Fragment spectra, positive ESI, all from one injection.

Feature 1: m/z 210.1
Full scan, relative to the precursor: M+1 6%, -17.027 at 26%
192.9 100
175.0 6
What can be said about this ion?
Ion formula probably C6H12NO7+. This ion alone may not settle the call. tR 8.4 min. CE 35.

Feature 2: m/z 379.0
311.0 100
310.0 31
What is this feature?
Likely inorganic or metal-containing ion. A better scan would help confirm this. tR 9.2 min. CE 35.

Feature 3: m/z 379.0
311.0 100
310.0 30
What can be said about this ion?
Likely inorganic or metal-containing ion. A better scan would help confirm this. tR 9.2 min. CE 35.

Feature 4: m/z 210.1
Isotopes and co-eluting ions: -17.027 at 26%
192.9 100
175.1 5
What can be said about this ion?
Ion formula probably C6H12NO7+. This ion alone may not settle the call. tR 10.0 min. CE 35.

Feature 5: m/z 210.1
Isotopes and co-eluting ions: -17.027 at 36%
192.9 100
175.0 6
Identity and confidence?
Ion formula probably C6H12NO7+. This ion alone may not settle the call. tR 10.1 min. CE 35.

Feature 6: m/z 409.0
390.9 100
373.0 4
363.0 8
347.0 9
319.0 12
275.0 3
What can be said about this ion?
Likely inorganic or metal-containing ion. A better scan would help confirm this. tR 10.1 min. CE 35.

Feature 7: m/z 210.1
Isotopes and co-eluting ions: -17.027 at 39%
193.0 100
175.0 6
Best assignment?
Ion formula probably C6H12NO7+. This ion alone may not settle the call. tR 10.1 min. CE 35.

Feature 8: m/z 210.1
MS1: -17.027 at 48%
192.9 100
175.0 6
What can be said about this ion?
Ion formula probably C6H12NO7+. This ion alone may not settle the call. tR 10.1 min. CE 35.

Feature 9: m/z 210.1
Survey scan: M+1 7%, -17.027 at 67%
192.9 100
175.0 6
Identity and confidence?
Composition C6H12NO7+; not identified further. This ion alone may not settle the call. tR 10.1 min. CE 35.

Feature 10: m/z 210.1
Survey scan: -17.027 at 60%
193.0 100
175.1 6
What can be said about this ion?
Ion formula probably C6H12NO7+. This ion alone may not settle the call. tR 10.2 min. CE 35.

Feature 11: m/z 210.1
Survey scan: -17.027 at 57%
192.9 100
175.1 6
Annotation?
Ion formula probably C6H12NO7+. This ion alone may not settle the call. tR 10.2 min. CE 35.

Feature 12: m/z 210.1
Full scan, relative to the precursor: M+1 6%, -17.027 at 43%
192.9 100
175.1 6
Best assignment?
Ion formula probably C6H12NO7+. This ion alone may not settle the call. tR 10.2 min. CE 35.

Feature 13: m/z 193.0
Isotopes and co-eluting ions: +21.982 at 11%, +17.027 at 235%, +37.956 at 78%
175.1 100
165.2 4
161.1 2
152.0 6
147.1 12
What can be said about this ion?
Ion formula probably C6H9O7+. A better scan would help confirm this. tR 10.2 min. CE 35.

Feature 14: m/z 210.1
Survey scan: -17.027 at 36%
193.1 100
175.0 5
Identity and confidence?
Ion formula probably C6H12NO7+. This ion alone may not settle the call. tR 10.3 min. CE 35.

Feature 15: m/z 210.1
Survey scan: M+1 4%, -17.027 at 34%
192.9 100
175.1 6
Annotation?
Ion formula probably C6H12NO7+. This ion alone may not settle the call. tR 10.3 min. CE 35.

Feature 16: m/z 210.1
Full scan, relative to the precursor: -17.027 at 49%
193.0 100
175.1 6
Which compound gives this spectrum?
Composition C6H12NO7+; not identified further. A better scan would help confirm this. tR 10.3 min. CE 35.

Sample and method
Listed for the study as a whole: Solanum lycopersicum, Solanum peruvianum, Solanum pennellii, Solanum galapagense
Mass spectrometer: LTQ-FT (Thermo Fisher Scientific)
Sample: organism: Solanum peruvianum; cultivar: LA0372; tissue: fruit
Title: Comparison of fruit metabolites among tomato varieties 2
